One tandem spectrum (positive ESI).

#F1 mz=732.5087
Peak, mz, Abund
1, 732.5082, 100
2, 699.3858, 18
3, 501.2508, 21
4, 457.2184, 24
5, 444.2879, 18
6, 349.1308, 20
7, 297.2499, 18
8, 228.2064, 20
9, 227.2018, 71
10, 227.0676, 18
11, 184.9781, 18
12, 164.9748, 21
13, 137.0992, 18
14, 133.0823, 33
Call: Not annotated. tR 6.2 min.

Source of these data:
Organism: Homo sapiens
MS platform: maXis
Study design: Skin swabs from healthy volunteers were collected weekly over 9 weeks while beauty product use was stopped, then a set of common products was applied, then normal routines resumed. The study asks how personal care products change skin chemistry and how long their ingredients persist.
Treatment: common beauty products applied
Material: skin swab, Face
Clinical group: healthy
Time: week 5.5
Method: C18 positive ESI, maXis Q-TOF
Title: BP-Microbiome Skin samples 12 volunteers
